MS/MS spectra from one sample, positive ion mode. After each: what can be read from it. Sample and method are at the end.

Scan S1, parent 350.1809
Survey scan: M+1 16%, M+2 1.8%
strong (>30%): 85.0291 [C4H5O2+] 129.0549 [C6H9O3+] 145.0497 [C6H9O4+] 350.1812 [C15H28NO8+ (precursor)]
medium (5-30%): 60.0816 [C3H10N+] 111.0445 [C6H7O2+] 135.0442 [C8H7O2+] 144.1021 [C7H14NO2+] 153.0547 [C8H9O3+] 171.0653 [C8H11O4+] 213.0759 255.0865 [C12H15O6+]
weak (<5%): 69.0342 83.0497 103.0395 107.0496 [C7H7O+] 125.0600 189.0762 204.1232 209.0810 237.0760 273.0972 [C12H17O7+] 290.1604
A weak lead: CAR 8:1;O4, C15H27NO8, [M+H]+. Observed at 11.6 min. Energy setting: 30.

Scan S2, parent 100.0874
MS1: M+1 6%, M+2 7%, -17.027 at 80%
strong (>30%): 56.0503 [C3H6N+] 83.0611 [C4H7N2+] 100.0875 [C4H10N3+ (precursor)]
medium (5-30%): 69.0342
weak (<5%): 55.0550 57.0343 57.0455 72.0815 82.0658
C4H10N3+; most likely C4H9N3 as [M+H]+. No structure assigned. Observed at 11.6 min. Energy setting: 30.

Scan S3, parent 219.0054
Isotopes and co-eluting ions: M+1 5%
strong (>30%): 93.0341 [C6H5O+] 121.0288 [C7H5O2+] 139.0391 [C7H7O3+]
medium (5-30%): 65.0393 [C5H5+] 83.0498 [C5H7O+] 98.9847 [H4O4P+] 111.0445 [C6H7O2+] 163.0156 [C5H8O4P+] 191.0105 [C6H8O5P+] 219.0055 [C7H8O6P+ (precursor)]
C7H8O6P+; most likely C7H7O6P as [M+H]+. No structure assigned. Observed at 11.6 min. Energy setting: 30.

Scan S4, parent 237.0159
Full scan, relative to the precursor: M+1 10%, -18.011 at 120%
strong (>30%): 93.0341 [C6H5O+] 111.0445 [C6H7O2+] 121.0287 [C7H5O2+] 139.0391 [C7H7O3+] 191.0105 [C6H8O5P+] 219.0055 [C7H8O6P+]
medium (5-30%): 65.0393 [C5H5+] 83.0498 [C5H7O+] 98.9847 [H4O4P+] 163.0156 [C5H8O4P+]
weak (<5%): 55.0550 97.0289 151.1231 237.0163 [C7H10O7P+ (precursor)]
C7H10O7P+; most likely C7H9O7P as [M+H]+. No structure assigned. Observed at 11.6 min. Energy setting: 30.

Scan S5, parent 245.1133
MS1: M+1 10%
strong (>30%): 70.0659 [C4H8N+]
medium (5-30%): 245.1135 [C10H17N2O5+ (precursor)]
weak (<5%): 148.0605
Likely Prolylglutamic acid, O=C(O)CCC(NC(=O)C1CCCN1)C(=O)O or a close isomer (C10H16N2O5, [M+H]+). Likely class: Carboxylic acids and derivatives. Observed at 11.6 min. Energy setting: 30.
Ranked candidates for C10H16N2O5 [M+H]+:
Prolylglutamic acid, O=C(O)CCC(NC(=O)C1CCCN1)C(=O)O, p=80%
something else, p=20%

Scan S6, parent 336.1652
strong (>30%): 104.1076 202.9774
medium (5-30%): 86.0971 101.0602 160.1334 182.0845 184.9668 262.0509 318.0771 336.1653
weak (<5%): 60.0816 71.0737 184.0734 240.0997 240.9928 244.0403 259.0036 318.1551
By mass alone: 160.1334 C8H18NO2+, 104.1076 C5H14NO+, 101.0602 C5H9O2+, 86.0971 C5H12N+. Often a marker: 104.1076 (choline); isomers are possible. The spectrum may be mixed. Observed at 11.6 min. Energy setting: 30.

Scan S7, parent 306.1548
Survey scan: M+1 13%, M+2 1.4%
strong (>30%): 85.0291 [C4H5O2+] 145.0497 [C6H9O4+] 306.1549 [C13H24NO7+ (precursor)]
medium (5-30%): 60.0816 [C3H10N+] 103.0395 [C4H7O3+] 127.0392 [C6H7O3+] 144.1020 [C7H14NO2+] 229.0709 [C10H13O6+]
weak (<5%): 99.0446 109.0288 247.0811
Likely the lipid CAR 6:1;O3 (C13H23NO7, [M+H]+). Observed at 11.7 min. Energy setting: 30.

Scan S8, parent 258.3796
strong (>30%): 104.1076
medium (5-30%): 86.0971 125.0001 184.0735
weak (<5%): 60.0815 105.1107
Not annotated. The spectrum may be mixed. Observed at 11.7 min. Energy setting: 30.

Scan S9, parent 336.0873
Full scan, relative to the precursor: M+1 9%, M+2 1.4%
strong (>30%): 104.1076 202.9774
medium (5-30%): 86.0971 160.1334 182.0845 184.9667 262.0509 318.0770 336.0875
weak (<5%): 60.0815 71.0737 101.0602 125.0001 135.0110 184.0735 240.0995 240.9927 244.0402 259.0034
By mass alone: 104.1076 C5H14NO+, 86.0971 C5H12N+. Often a marker: 104.1076 (choline); isomers are possible. Tentative formulas, best first: C11H20N3O5P2+ 0.46. Observed at 11.7 min. Energy setting: 30.

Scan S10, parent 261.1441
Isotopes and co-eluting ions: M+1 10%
strong (>30%): 261.1447 [C11H21N2O5+ (precursor)]
medium (5-30%): 104.1075 [C5H14NO+] 105.1108 215.1392 [C10H19N2O3+]
weak (<5%): 60.0815 87.1004 98.9847 100.0762 106.1111 107.1149 109.0288 [C6H5O2+] 127.0042 127.0392 [C6H7O3+] 184.0606 187.0814
Composition C11H21N2O5+; not identified further. Likely class: Carboxylic acids and derivatives. This scan alone may not settle the call. Observed at 11.7 min. Energy setting: 30.

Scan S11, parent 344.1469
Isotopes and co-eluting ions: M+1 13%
strong (>30%): 104.1076 [C5H14NO+]
medium (5-30%): 86.0971 [C5H12N+] 143.0704 [C7H11O3+] 184.0736 [C5H15NO4P+] 344.1471 [C12H27NO8P+ (precursor)]
weak (<5%): 60.0815 87.0447 125.0001
A weak lead: LPC 4:0;O, C12H26NO8P, [M+H]+. Observed at 11.7 min. Energy setting: 30.

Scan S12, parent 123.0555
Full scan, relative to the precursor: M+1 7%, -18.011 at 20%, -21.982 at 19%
strong (>30%): 123.0555 [C6H7N2O+ (precursor)]
medium (5-30%): 80.0501 [C5H6N+] 96.0449 [C5H6NO+]
weak (<5%): 78.0344 [C5H4N+] 95.0608 106.0292 [C6H4NO+]
[M+H]+ of C6H6N2O; best candidate, uncertain: Nicotinamide, NC(=O)c1cccnc1. Likely class: Pyridines and derivatives. Observed at 11.8 min. Energy setting: 30.
Ranked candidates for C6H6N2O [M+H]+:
Nicotinamide, NC(=O)c1cccnc1, p=65%
something else, p=35%

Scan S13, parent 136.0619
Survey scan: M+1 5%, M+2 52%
strong (>30%): 136.0620 [C5H6N5+ (precursor)]
medium (5-30%): 119.0355 [C5H3N4+]
weak (<5%): 94.0405 [C4H4N3+]
Composition C5H6N5+; not identified further. Possibly formed in the source. Observed at 11.8 min. Energy setting: 30.

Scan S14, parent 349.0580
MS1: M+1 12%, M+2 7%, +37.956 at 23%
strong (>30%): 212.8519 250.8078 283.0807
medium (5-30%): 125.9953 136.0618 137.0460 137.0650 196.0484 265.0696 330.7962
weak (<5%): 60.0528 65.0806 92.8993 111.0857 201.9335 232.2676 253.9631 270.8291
Tentative composition C9H18KN4O6S+. This ion alone may not settle the call. Some main peaks are unassigned, so the spectrum may be mixed. Observed at 11.9 min. Energy setting: 30.

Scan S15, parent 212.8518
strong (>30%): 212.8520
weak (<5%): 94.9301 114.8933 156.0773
Likely inorganic or metal-containing ion. This scan alone may not settle the call. Observed at 11.9 min. Energy setting: 30.

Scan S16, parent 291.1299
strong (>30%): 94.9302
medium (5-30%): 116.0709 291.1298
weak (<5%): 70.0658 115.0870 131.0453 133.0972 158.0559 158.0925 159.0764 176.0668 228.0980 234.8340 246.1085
Composition C10H19N4O6+; not identified further. Some main peaks are unassigned, so the spectrum may be mixed. The spectrum may be mixed. Observed at 12.0 min. Energy setting: 30.

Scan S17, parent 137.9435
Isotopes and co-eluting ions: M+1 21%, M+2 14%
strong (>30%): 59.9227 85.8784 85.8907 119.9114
Likely inorganic or metal-containing ion. Observed at 12.0 min. Energy setting: 30.

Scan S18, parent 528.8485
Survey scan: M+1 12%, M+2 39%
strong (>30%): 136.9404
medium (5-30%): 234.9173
Likely inorganic or metal-containing ion. This scan alone may not settle the call. Observed at 12.0 min. Energy setting: 30.

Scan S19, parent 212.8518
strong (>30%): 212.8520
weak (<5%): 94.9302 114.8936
Likely inorganic or metal-containing ion. This scan alone may not settle the call. Observed at 12.0 min. Energy setting: 30.

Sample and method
Organism or sample type: Mus musculus
Acquired on: Thermo Q Exactive HF-X Orbitrap
Material: Liver
Genotype: wild type
Treatment: fed (control)
Extract: acetonitrile/methanol/water 4/4/2
Method: HILIC positive mode
Title: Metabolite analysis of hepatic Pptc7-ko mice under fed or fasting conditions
